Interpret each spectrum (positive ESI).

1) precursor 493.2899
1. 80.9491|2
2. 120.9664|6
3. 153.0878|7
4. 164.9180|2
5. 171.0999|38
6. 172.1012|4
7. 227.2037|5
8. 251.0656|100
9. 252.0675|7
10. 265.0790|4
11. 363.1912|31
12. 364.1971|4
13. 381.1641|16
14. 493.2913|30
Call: Ion C22H47NaO8P+, likely [M+Na]+ of C22H47O8P; structure open. Confidence 0.82. RT 7.0 min.
Fragment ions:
- m/z 493.2913 C22H47NaO8P+ precursor
- m/z 381.1641 C14H31NaO8P+ (loss of C8H16)
- m/z 363.1912 C15H33NaO6P+ (loss of C7H14O2)
- m/z 251.0656 C7H17NaO6P+
- m/z 171.0999 C7H16NaO3+
- m/z 153.0878 C7H14NaO2+

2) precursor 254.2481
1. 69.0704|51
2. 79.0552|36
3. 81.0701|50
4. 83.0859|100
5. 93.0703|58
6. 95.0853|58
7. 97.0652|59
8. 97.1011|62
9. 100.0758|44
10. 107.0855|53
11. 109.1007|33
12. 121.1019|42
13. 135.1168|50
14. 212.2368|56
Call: Ion C16H32NO+, likely [M+H]+ of C16H31NO; structure open. Class: Fatty Acyls. Confidence 0.73. RT 7.2 min.
Fragment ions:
- m/z 212.2368 C14H30N+ (loss of C2H2O)
- m/z 135.1168 C10H15+ (loss of C6H17NO)
- m/z 121.1019 C9H13+ (loss of C7H19NO)
- m/z 109.1007 C8H13+ (loss of C8H19NO)
- m/z 107.0855 C8H11+ (loss of C8H21NO)
- m/z 100.0758 C5H10NO+ (loss of C11H22)
- m/z 97.1011 C7H13+ (loss of C9H19NO)
- m/z 97.0652 C6H9O+ (loss of C10H23N)
- m/z 95.0853 C7H11+ (loss of C9H21NO)
- m/z 93.0703 C7H9+ (loss of C9H23NO)
- m/z 83.0859 C6H11+ (loss of C10H21NO)
- m/z 81.0701 C6H9+ (loss of C10H23NO)
- m/z 69.0704 C5H9+ (loss of C11H23NO)

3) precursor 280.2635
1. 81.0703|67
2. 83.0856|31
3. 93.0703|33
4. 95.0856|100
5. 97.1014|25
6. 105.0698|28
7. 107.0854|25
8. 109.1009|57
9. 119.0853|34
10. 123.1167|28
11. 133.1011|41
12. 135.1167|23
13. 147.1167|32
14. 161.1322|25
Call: A weak lead: FA 18:2 amide, C18H33NO, [M+H]+. Confidence 0.56. RT 7.5 min.
Fragment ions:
- m/z 147.1167 C11H15+ (loss of C7H19NO)
- m/z 135.1167 C10H15+ (loss of C8H19NO)
- m/z 133.1011 C10H13+ (loss of C8H21NO)
- m/z 123.1167 C9H15+ (loss of C9H19NO)
- m/z 119.0853 C9H11+ (loss of C9H23NO)
- m/z 109.1009 C8H13+ (loss of C10H21NO)
- m/z 107.0854 C8H11+ (loss of C10H23NO)
- m/z 105.0698 C8H9+ (loss of C10H25NO)
- m/z 97.1014 C7H13+ (loss of C11H21NO)
- m/z 95.0856 C7H11+ (loss of C11H23NO)
- m/z 93.0703 C7H9+ (loss of C11H25NO)
- m/z 83.0856 C6H11+ (loss of C12H23NO)
- m/z 81.0703 C6H9+ (loss of C12H25NO)

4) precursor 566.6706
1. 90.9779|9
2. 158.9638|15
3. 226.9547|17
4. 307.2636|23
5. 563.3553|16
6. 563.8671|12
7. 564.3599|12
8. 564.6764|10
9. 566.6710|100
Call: Reads as inorganic or metal-containing ion. A better scan would help confirm this. Confidence 0.57. RT 7.5 min.

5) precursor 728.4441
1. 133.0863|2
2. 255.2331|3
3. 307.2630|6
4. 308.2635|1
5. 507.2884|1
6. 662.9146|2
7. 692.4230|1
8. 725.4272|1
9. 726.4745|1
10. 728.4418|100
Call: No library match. No confident formula. Precursor loses 2 H2O to 692.4230. Fragments with one fitting formula: 133.0863 C6H13O3+. Often a marker: 133.0863 (polyethylene glycol unit); isomers are possible. RT 7.5 min.

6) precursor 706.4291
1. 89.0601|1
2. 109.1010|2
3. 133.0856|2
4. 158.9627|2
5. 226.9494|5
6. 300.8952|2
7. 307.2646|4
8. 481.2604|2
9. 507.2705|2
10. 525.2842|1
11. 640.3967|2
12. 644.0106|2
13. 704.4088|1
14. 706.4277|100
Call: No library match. No confident formula. Fragments with one fitting formula: 133.0856 C6H13O3+, 109.1010 C8H13+, 89.0601 C4H9O2+. Often a marker: 133.0856 (polyethylene glycol unit), 89.0601 (polyethylene glycol unit); isomers are possible. RT 7.5 min.

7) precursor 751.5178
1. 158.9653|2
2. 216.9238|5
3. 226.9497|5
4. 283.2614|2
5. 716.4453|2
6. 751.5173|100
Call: Best ion formula, uncertain: C37H76NaO13+. Another ion of the same compound would help confirm this. RT 7.7 min.

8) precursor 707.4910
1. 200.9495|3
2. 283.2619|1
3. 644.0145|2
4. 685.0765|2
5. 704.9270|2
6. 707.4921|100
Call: Best ion formula, uncertain: C35H72NaO12+. Another ion of the same compound would help confirm this. RT 7.7 min.

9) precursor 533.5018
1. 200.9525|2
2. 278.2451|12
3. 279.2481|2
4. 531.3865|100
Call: Best ion formula, uncertain: C32H66N2NaO2+. Some main peaks are unassigned, so the spectrum may be mixed. RT 7.8 min.

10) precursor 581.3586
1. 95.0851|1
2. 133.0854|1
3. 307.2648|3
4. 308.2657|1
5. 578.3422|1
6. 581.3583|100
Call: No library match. No confident formula. Fragments with one fitting formula: 133.0854 C6H13O3+, 95.0851 C7H11+. Often a marker: 133.0854 (polyethylene glycol unit); isomers are possible. RT 7.8 min.

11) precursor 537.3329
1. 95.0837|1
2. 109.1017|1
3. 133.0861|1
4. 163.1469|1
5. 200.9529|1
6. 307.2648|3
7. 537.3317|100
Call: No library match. No confident formula. Fragments with one fitting formula: 133.0861 C6H13O3+, 109.1017 C8H13+. Often a marker: 133.0861 (polyethylene glycol unit); isomers are possible. RT 7.8 min.

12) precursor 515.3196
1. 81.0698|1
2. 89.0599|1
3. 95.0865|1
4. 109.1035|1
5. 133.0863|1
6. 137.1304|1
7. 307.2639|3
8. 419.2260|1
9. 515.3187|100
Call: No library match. Candidate ion formulas, none certain: C25H48NaO9+ (score 0.44, explains 77%). Fragments with one fitting formula: 133.0863 C6H13O3+, 89.0599 C4H9O2+, 81.0698 C6H9+. Often a marker: 133.0863 (polyethylene glycol unit), 89.0599 (polyethylene glycol unit); isomers are possible. RT 7.9 min.

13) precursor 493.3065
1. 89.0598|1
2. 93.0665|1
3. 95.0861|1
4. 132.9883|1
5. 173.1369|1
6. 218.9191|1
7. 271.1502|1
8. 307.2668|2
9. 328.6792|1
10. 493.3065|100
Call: Best ion formula, uncertain: C30H41N2O4+. A better scan would help confirm this. RT 7.9 min.

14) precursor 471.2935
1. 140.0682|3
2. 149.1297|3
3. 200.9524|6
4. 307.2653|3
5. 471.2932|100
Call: Best ion formula, uncertain: C25H43O8+. A better scan would help confirm this. RT 7.9 min.

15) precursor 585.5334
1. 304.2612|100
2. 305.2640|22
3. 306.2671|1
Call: Ion formula C36H70N2NaO2+; adduct and structure open. Confidence 0.94. RT 8.0 min.
Fragment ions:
- m/z 304.2612 C18H35NNaO+

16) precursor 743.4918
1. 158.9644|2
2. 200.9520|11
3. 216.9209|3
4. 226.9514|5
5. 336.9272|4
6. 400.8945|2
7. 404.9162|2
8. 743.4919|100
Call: Ion formula C38H72NaO12+; adduct and structure open. Another ion of the same compound would help confirm this. RT 8.0 min.

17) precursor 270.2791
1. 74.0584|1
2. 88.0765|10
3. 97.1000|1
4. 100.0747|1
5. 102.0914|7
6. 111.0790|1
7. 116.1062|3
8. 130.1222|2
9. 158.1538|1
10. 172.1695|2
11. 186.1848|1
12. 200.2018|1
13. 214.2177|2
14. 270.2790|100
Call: Best ion formula, uncertain: C17H36NO+. A better scan would help confirm this. Confidence 0.72. RT 8.0 min.
Structure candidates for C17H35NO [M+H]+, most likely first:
- N-octylnonanamide, CCCCCCCCNC(=O)CCCCCCCC: 25%
- Capsi-amide, CC(=O)NCCCCCCCCCCCCC(C)C: 6%
- other: 69%
Fragment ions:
- m/z 270.2790 C17H36NO+ precursor
- m/z 186.1848 C11H24NO+ (loss of C6H12)
- m/z 172.1695 C10H22NO+ (loss of C7H14)
- m/z 158.1538 C9H20NO+ (loss of C8H16)
- m/z 130.1222 C7H16NO+ (loss of C10H20)
- m/z 116.1062 C6H14NO+ (loss of C11H22)
- m/z 102.0914 C5H12NO+ (loss of C12H24)
- m/z 100.0747 C5H10NO+ (loss of C12H26)
- m/z 88.0765 C4H10NO+ (loss of C13H26)

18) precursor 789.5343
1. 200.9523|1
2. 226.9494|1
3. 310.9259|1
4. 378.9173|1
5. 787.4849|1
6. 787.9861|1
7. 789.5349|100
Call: Best ion formula, uncertain: C40H78NaO13+. Another ion of the same compound would help confirm this. RT 8.3 min.

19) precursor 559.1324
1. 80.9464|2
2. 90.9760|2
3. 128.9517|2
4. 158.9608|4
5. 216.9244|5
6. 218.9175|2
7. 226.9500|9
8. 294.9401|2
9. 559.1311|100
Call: Reads as siloxane background ion. A better scan would help confirm this. Confidence 0.93. RT 8.3 min.

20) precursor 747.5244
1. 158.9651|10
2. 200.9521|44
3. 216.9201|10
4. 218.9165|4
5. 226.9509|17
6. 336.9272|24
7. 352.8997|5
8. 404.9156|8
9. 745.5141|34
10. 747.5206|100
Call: Best ion formula, uncertain: C38H76NaO12+. A better scan would help confirm this. RT 8.8 min.

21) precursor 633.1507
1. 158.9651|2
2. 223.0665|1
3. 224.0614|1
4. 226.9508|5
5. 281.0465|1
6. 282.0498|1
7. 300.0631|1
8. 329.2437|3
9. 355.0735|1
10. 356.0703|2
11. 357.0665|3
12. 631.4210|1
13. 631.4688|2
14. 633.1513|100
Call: Best ion formula, uncertain: C33H31Cl2N4O3S+. A better scan would help confirm this. Confidence 0.51. RT 8.9 min.
Structure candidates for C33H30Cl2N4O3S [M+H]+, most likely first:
- Cc1cc(C)c(C2C(C#N)=C(N)N(c3ccc(Cl)c([N+](=O)[O-])c3)C3=C2C(=O)CC(C)(C)C3)cc1CSc1ccc(Cl)cc1: 6%
- Cc1cc(CSc2ccc(Cl)cc2)c(C)c(C2C(C#N)=C(N)N(c3cc([N+](=O)[O-])ccc3Cl)C3=C2C(=O)CC(C)(C)C3)c1: 3%
- Cc1cc(C)c(C2C(C#N)=C(N)N(c3cc([N+](=O)[O-])ccc3Cl)C3=C2C(=O)CC(C)(C)C3)cc1CSc1ccc(Cl)cc1: 3%
- other: 88%
Fragment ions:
- m/z 633.1513 C33H31Cl2N4O3S+ precursor
- m/z 224.0614 C7H15ClN3OS+
- m/z 223.0665 C8H16ClN2OS+
- m/z 158.9651 C4H2ClN3S+•

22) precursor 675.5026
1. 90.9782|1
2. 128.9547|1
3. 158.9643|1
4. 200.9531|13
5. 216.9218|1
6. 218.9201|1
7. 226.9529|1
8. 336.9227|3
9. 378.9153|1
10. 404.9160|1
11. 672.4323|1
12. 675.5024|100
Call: Reads as inorganic or metal-containing ion. Confidence 0.80. RT 9.0 min.

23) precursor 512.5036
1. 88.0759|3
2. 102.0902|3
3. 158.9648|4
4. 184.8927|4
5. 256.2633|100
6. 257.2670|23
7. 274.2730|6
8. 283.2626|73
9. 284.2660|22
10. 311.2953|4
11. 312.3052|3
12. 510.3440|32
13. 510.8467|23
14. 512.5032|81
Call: Ion formula C32H66NO3+; adduct and structure open. A better scan would help confirm this. Confidence 0.96. RT 9.0 min.
Fragment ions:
- m/z 512.5032 C32H66NO3+ precursor
- m/z 283.2626 C18H35O2+
- m/z 274.2730 C16H36NO2+
- m/z 256.2633 C16H34NO+

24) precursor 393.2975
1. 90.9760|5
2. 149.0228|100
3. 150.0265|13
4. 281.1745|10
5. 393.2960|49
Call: Ion formula C22H42NaO4+; adduct and structure open. RT 9.1 min.

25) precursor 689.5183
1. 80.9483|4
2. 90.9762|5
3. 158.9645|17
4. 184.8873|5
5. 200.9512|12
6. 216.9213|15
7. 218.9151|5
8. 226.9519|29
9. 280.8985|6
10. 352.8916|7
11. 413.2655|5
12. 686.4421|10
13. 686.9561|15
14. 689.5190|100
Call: Reads as inorganic or metal-containing ion. Confidence 0.80. RT 9.2 min.

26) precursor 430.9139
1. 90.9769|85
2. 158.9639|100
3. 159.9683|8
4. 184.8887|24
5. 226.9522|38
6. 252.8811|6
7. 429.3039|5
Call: Probably not a sample metabolite as such: salt cluster ion, C6H6O12Na7+. Confidence 0.84. RT 9.3 min.

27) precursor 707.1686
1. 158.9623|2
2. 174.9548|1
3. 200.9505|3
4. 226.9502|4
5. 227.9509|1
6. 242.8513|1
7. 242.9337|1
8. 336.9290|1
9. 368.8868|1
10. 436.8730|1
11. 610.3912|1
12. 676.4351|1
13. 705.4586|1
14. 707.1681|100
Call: Reads as siloxane background ion. A better scan would help confirm this. Confidence 0.93. RT 9.4 min.

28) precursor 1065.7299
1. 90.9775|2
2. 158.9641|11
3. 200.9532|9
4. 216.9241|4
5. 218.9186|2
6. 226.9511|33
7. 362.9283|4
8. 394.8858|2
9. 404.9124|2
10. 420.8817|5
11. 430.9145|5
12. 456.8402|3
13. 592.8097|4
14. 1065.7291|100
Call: Best ion formula, uncertain: C56H105O18+. Another ion of the same compound would help confirm this. RT 9.5 min.

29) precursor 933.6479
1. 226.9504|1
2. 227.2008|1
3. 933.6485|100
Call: Best ion formula, uncertain: C48H94NaO15+. Another ion of the same compound would help confirm this. RT 9.6 min.

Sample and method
Source given for the study: Marine Sediment
Instrument: impact
This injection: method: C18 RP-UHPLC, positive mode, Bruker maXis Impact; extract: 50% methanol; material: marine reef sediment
Project: SEED Sediment Samples Dec 2018
Accession: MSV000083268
